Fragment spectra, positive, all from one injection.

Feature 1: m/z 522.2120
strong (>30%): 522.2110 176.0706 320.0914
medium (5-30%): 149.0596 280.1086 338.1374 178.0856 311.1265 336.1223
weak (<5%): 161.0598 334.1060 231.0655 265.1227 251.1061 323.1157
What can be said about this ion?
Formula candidates: C21H36N3O10S+, score 0.26. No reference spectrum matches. CE 27.5.

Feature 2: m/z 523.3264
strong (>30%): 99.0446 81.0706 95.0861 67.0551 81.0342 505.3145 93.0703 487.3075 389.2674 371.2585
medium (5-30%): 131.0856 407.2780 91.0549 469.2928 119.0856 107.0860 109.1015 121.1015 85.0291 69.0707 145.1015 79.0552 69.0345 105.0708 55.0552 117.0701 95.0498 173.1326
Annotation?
Best ion formula, uncertain: C29H47O8+. CE 27.5.
Peak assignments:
  505.3145 C29H45O7+ (loss of H2O)
  487.3075 C29H43O6+ (loss of 2 H2O)
  407.2780 C24H39O5+ (loss of C5H8O3)
  389.2674 C24H37O4+ (loss of C5H10O4)
  371.2585 C24H35O3+ (loss of C5H12O5)
  173.1326 C13H17+
  145.1015 C11H13+
  131.0856 C10H11+
  121.1015 C9H13+
  119.0856 C9H11+
  117.0701 C9H9+
  109.1015 C8H13+
  107.0860 C8H11+
  105.0708 C8H9+
  99.0446 C5H7O2+
  95.0861 C7H11+
  95.0498 C6H7O+
  93.0703 C7H9+
  91.0549 C7H7+
  85.0291 C4H5O2+
  81.0706 C6H9+
  81.0342 C5H5O+
  79.0552 C6H7+
  69.0707 C5H9+
  69.0345 C4H5O+
  67.0551 C5H7+
  55.0552 C4H7+

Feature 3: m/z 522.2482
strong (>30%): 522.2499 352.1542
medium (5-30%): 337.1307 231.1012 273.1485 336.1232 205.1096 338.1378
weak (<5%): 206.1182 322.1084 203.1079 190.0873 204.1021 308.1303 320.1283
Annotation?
Best ion formula, uncertain: C30H36NO7+. CE 27.5.
Peak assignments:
  522.2499 C30H36NO7+ (precursor)
  352.1542 C21H22NO4+ (loss of C9H14O3)
  338.1378 C20H20NO4+ (loss of C10H16O3)
  337.1307 C20H19NO4+•
  336.1232 C20H18NO4+ (loss of C10H18O3)
  322.1084 C19H16NO4+
  320.1283 C20H18NO3+
  273.1485 C17H21O3+
  231.1012 C14H15O3+
  206.1182 C12H16NO2+
  205.1096 C12H15NO2+•
  204.1021 C12H14NO2+
  190.0873 C11H12NO2+

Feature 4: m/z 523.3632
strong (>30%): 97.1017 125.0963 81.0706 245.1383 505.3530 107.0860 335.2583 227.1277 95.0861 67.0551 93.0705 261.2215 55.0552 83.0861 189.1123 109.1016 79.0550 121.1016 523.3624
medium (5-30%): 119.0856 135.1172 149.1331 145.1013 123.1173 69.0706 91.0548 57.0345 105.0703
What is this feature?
Best ion formula, uncertain: C30H51O7+. CE 27.5.
Peak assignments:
  523.3624 C30H51O7+ (precursor)
  505.3530 C30H49O6+ (loss of H2O)
  335.2583 C21H35O3+ (loss of C9H16O4)
  261.2215 C18H29O+
  245.1383 C12H21O5+
  227.1277 C12H19O4+
  189.1123 C9H17O4+
  149.1331 C11H17+
  145.1013 C11H13+
  135.1172 C10H15+
  125.0963 C8H13O+
  123.1173 C9H15+
  121.1016 C9H13+
  119.0856 C9H11+
  109.1016 C8H13+
  107.0860 C8H11+
  105.0703 C8H9+
  97.1017 C7H13+
  95.0861 C7H11+
  93.0705 C7H9+
  91.0548 C7H7+
  83.0861 C6H11+
  81.0706 C6H9+
  79.0550 C6H7+
  69.0706 C5H9+
  67.0551 C5H7+
  57.0345 C3H5O+
  55.0552 C4H7+

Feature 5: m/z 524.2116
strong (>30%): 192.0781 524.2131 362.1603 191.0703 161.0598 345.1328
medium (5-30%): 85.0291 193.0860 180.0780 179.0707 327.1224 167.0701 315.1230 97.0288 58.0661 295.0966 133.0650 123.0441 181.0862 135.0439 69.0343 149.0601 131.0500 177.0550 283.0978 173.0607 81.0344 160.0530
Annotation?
C25H34NO11+; most likely C25H33NO11 as [M+H]+. No structure assigned. CE 27.5.
Peak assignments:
  524.2131 C25H34NO11+ (precursor)
  362.1603 C19H24NO6+ (loss of C6H10O5)
  345.1328 C19H21O6+ (loss of C6H13NO5)
  327.1224 C19H19O5+ (loss of C6H15NO6)
  315.1230 C18H19O5+
  283.0978 C17H15O4+
  193.0860 C11H13O3+
  192.0781 C11H12O3+•
  191.0703 C11H11O3+
  181.0862 C10H13O3+
  180.0780 C10H12O3+•
  179.0707 C10H11O3+
  177.0550 C10H9O3+
  173.0607 C11H9O2+
  167.0701 C9H11O3+
  161.0598 C10H9O2+
  149.0601 C9H9O2+
  135.0439 C8H7O2+
  133.0650 C9H9O+
  131.0500 C9H7O+
  123.0441 C7H7O2+
  97.0288 C5H5O2+
  85.0291 C4H5O2+
  81.0344 C5H5O+
  69.0343 C4H5O+
  58.0661 C3H8N+

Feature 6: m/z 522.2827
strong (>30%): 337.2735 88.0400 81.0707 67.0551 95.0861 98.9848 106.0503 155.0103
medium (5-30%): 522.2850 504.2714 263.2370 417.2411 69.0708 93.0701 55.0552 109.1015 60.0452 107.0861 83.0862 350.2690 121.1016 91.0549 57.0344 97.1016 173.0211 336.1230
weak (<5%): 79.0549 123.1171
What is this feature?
Tentatively the lipid LPS 18:2 (C24H44NO9P, [M+H]+). CE 27.5.
Peak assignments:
  522.2850 C24H45NO9P+ (precursor)
  504.2714 C24H43NO8P+ (loss of H2O)
  417.2411 C21H38O6P+ (loss of C3H7NO3)
  350.2690 C21H36NO3+ (loss of C3H9O6P)
  337.2735 C21H37O3+ (loss of C3H8NO6P)
  263.2370 C18H31O+
  173.0211 C3H10O6P+
  155.0103 C3H8O5P+
  123.1171 C9H15+
  121.1016 C9H13+
  109.1015 C8H13+
  107.0861 C8H11+
  106.0503 C3H8NO3+
  98.9848 H4O4P+
  97.1016 C7H13+
  95.0861 C7H11+
  93.0701 C7H9+
  91.0549 C7H7+
  88.0400 C3H6NO2+
  83.0862 C6H11+
  81.0707 C6H9+
  79.0549 C6H7+
  69.0708 C5H9+
  67.0551 C5H7+
  60.0452 C2H6NO+
  57.0344 C3H5O+
  55.0552 C4H7+

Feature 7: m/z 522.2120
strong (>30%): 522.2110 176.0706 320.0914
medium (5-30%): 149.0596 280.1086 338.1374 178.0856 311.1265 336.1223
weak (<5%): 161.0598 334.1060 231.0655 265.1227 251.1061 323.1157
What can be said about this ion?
Formula candidates: C21H36N3O10S+, score 0.26. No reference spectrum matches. CE 27.5.

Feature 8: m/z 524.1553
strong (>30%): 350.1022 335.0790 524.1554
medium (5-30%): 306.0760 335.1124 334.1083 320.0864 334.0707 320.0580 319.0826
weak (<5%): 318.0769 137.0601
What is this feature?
Tentatively Jadomycin S, Cc1cc(O)c2c(c1)C1OC(=O)C(CO)N1C1=C2C(=O)c2cccc(OC3CC(O)C(O)C(C)O3)c2C1=O (C27H25NO10, [M+H]+). CE 27.5.
Possible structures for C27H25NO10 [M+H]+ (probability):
  Jadomycin S, Cc1cc(O)c2c(c1)C1OC(=O)C(CO)N1C1=C2C(=O)c2cccc(OC3CC(O)C(O)C(C)O3)c2C1=O 0.60
  none of these 0.40
Peak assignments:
  524.1554 C27H26NO10+ (precursor)
  350.1022 C20H16NO5+ (loss of C7H10O5)
  335.1124 C17H19O7+ (loss of C10H7NO3)
  335.0790 C19H13NO5+•
  334.1083 C20H16NO4+ (loss of C7H10O6)
  334.0707 C19H12NO5+ (loss of C8H14O5)
  319.0826 C16H15O7+
  318.0769 C19H12NO4+
  306.0760 C18H12NO4+

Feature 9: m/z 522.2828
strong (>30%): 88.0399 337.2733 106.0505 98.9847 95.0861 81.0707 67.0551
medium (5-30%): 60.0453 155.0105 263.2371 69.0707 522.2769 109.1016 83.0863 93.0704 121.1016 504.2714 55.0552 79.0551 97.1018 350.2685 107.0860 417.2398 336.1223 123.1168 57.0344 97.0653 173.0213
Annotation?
Tentatively the lipid LPS 18:2 (C24H44NO9P, [M+H]+). CE 27.5.
Peak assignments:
  522.2769 C24H45NO9P+ (precursor)
  504.2714 C24H43NO8P+ (loss of H2O)
  417.2398 C21H38O6P+ (loss of C3H7NO3)
  350.2685 C21H36NO3+ (loss of C3H9O6P)
  337.2733 C21H37O3+ (loss of C3H8NO6P)
  336.1223 C13H23NO7P+ (loss of C11H22O2)
  263.2371 C18H31O+
  173.0213 C3H10O6P+
  155.0105 C3H8O5P+
  123.1168 C9H15+
  121.1016 C9H13+
  109.1016 C8H13+
  107.0860 C8H11+
  106.0505 C3H8NO3+
  98.9847 H4O4P+
  97.1018 C7H13+
  97.0653 C6H9O+
  95.0861 C7H11+
  93.0704 C7H9+
  88.0399 C3H6NO2+
  83.0863 C6H11+
  81.0707 C6H9+
  79.0551 C6H7+
  69.0707 C5H9+
  67.0551 C5H7+
  60.0453 C2H6NO+
  57.0344 C3H5O+
  55.0552 C4H7+

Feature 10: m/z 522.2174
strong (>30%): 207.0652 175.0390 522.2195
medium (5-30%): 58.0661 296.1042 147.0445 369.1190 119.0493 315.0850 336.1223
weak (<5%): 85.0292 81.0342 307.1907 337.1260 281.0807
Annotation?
C22H36NO13+; most likely C22H35NO13 as [M+H]+. No structure assigned. CE 27.5.
Possible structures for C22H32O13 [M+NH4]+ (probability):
  COc1cc(C=CC(=O)OCC2OC(OCC(C)(O)C(O)CO)C(O)C(O)C2O)cc(OC)c1O 0.14
  COc1cc(C=CC(=O)OCC2OC(OCC(O)C(C)(O)CO)C(O)C(O)C2O)cc(OC)c1O 0.09
  none of these 0.77
Peak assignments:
  522.2195 C22H36NO13+ (precursor)
  307.1907 C18H27O4+
  207.0652 C11H11O4+
  175.0390 C10H7O3+
  147.0445 C9H7O2+
  119.0493 C8H7O+
  85.0292 C4H5O2+
  81.0342 C5H5O+
  58.0661 C3H8N+

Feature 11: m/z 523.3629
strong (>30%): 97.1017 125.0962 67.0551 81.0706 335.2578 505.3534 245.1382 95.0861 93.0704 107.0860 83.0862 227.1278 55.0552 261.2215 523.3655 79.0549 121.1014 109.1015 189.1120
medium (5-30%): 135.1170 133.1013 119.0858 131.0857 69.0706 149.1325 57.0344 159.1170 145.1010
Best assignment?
Best ion formula, uncertain: C30H51O7+. CE 27.5.
Peak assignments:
  523.3655 C30H51O7+ (precursor)
  505.3534 C30H49O6+ (loss of H2O)
  335.2578 C21H35O3+ (loss of C9H16O4)
  261.2215 C18H29O+
  245.1382 C12H21O5+
  227.1278 C12H19O4+
  189.1120 C9H17O4+
  159.1170 C12H15+
  149.1325 C11H17+
  145.1010 C11H13+
  135.1170 C10H15+
  133.1013 C10H13+
  131.0857 C10H11+
  125.0962 C8H13O+
  121.1014 C9H13+
  119.0858 C9H11+
  109.1015 C8H13+
  107.0860 C8H11+
  97.1017 C7H13+
  95.0861 C7H11+
  93.0704 C7H9+
  83.0862 C6H11+
  81.0706 C6H9+
  79.0549 C6H7+
  69.0706 C5H9+
  67.0551 C5H7+
  57.0344 C3H5O+
  55.0552 C4H7+

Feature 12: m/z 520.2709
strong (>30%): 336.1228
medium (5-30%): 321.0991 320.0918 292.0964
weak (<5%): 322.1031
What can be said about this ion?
Formula candidates: C31H38NO6+, score 0.16. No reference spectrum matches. CE 27.5.

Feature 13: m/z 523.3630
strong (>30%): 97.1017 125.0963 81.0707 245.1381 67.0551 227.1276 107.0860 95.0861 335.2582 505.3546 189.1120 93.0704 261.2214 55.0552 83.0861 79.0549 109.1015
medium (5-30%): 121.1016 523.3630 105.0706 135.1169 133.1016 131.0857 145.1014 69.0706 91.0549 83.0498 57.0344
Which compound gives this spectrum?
Best ion formula, uncertain: C30H51O7+. CE 27.5.
Peak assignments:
  523.3630 C30H51O7+ (precursor)
  505.3546 C30H49O6+ (loss of H2O)
  335.2582 C21H35O3+ (loss of C9H16O4)
  261.2214 C18H29O+
  245.1381 C12H21O5+
  227.1276 C12H19O4+
  189.1120 C9H17O4+
  145.1014 C11H13+
  135.1169 C10H15+
  133.1016 C10H13+
  131.0857 C10H11+
  125.0963 C8H13O+
  121.1016 C9H13+
  109.1015 C8H13+
  107.0860 C8H11+
  105.0706 C8H9+
  97.1017 C7H13+
  95.0861 C7H11+
  93.0704 C7H9+
  91.0549 C7H7+
  83.0861 C6H11+
  83.0498 C5H7O+
  81.0707 C6H9+
  79.0549 C6H7+
  69.0706 C5H9+
  67.0551 C5H7+
  57.0344 C3H5O+
  55.0552 C4H7+

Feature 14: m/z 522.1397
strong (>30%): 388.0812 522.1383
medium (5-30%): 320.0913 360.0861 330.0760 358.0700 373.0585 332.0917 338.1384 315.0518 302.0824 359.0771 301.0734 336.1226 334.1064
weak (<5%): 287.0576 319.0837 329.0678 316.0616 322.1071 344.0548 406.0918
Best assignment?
Mass differences fit C6H10O5 to 360.0861. Formula candidates: C27H24NO10+, score 0.76. Under C27H24NO10+: assigned ions: 388.0812 C22H14NO6+, 360.0861 C21H14NO5+, 359.0771 C18H15O8+, 358.0700 C21H12NO5+, 338.1384 C20H20NO4+, 336.1226 C20H18NO4+, 334.1064 C20H16NO4+, 332.0917 C20H14NO4+, 330.0760 C20H12NO4+, 320.0913 C19H14NO4+, 302.0824 C19H12NO3+. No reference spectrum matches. CE 27.5.

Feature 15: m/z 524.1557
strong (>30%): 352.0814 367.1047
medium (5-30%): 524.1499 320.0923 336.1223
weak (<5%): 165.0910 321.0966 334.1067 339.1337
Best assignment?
Formula candidates: C28H30NO5S2+, score 0.10. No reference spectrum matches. CE 27.5.

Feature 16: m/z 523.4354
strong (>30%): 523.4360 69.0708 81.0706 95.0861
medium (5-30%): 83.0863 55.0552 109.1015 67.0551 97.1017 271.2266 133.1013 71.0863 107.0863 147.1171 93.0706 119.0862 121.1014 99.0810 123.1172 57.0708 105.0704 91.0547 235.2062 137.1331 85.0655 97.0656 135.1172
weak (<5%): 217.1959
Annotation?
Small ions: 147.1171 C11H15+, 137.1331 C10H17+, 135.1172 C10H15+, 133.1013 C10H13+, 123.1172 C9H15+, 121.1014 C9H13+, 119.0862 C9H11+, 109.1015 C8H13+, 107.0863 C8H11+, 105.0704 C8H9+, 99.0810 C6H11O+, 97.1017 C7H13+, 95.0861 C7H11+, 93.0706 C7H9+, 91.0547 C7H7+, 85.0655 C5H9O+, 81.0706 C6H9+, 71.0863 C5H11+. Often a marker: 91.0547 (benzyl or tropylium); isomers are possible. Formula: undetermined. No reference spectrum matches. CE 27.5.

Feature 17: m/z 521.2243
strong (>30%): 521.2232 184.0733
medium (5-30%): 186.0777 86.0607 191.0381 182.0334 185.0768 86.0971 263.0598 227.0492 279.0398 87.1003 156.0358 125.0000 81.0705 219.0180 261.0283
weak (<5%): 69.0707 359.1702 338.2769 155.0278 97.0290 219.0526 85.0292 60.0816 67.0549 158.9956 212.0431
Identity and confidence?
Small ions: 97.0290 C5H5O2+, 86.0971 C5H12N+, 86.0607 C4H8NO+, 81.0705 C6H9+, 67.0549 C5H7+. Formula: undetermined. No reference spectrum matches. CE 27.5.

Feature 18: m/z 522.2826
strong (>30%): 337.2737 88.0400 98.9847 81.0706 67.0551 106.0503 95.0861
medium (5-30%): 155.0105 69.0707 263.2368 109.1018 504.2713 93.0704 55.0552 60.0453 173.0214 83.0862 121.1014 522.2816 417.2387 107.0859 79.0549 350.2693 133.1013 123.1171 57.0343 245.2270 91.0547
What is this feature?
Tentatively the lipid LPS 18:2 (C24H44NO9P, [M+H]+). CE 27.5.
Peak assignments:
  522.2816 C24H45NO9P+ (precursor)
  504.2713 C24H43NO8P+ (loss of H2O)
  417.2387 C21H38O6P+ (loss of C3H7NO3)
  350.2693 C21H36NO3+ (loss of C3H9O6P)
  337.2737 C21H37O3+ (loss of C3H8NO6P)
  263.2368 C18H31O+
  245.2270 C18H29+
  173.0214 C3H10O6P+
  155.0105 C3H8O5P+
  133.1013 C10H13+
  123.1171 C9H15+
  121.1014 C9H13+
  109.1018 C8H13+
  107.0859 C8H11+
  106.0503 C3H8NO3+
  98.9847 H4O4P+
  95.0861 C7H11+
  93.0704 C7H9+
  91.0547 C7H7+
  88.0400 C3H6NO2+
  83.0862 C6H11+
  81.0706 C6H9+
  79.0549 C6H7+
  69.0707 C5H9+
  67.0551 C5H7+
  60.0453 C2H6NO+
  57.0343 C3H5O+
  55.0552 C4H7+

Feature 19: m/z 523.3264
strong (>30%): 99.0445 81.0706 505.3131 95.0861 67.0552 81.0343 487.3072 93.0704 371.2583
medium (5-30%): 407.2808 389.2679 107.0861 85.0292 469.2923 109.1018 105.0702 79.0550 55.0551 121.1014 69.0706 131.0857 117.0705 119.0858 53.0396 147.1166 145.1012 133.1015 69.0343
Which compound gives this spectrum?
Best ion formula, uncertain: C29H47O8+. CE 27.5.
Peak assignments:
  487.3072 C29H43O6+ (loss of 2 H2O)
  407.2808 C24H39O5+ (loss of C5H8O3)
  389.2679 C24H37O4+ (loss of C5H10O4)
  371.2583 C24H35O3+ (loss of C5H12O5)
  147.1166 C11H15+
  145.1012 C11H13+
  133.1015 C10H13+
  131.0857 C10H11+
  121.1014 C9H13+
  119.0858 C9H11+
  117.0705 C9H9+
  109.1018 C8H13+
  107.0861 C8H11+
  105.0702 C8H9+
  99.0445 C5H7O2+
  95.0861 C7H11+
  93.0704 C7H9+
  85.0292 C4H5O2+
  81.0706 C6H9+
  81.0343 C5H5O+
  79.0550 C6H7+
  69.0706 C5H9+
  69.0343 C4H5O+
  67.0552 C5H7+
  55.0551 C4H7+
  53.0396 C4H5+

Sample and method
Source given for the study: Coptis chinensis
Acquired on: Q Exactive
Study: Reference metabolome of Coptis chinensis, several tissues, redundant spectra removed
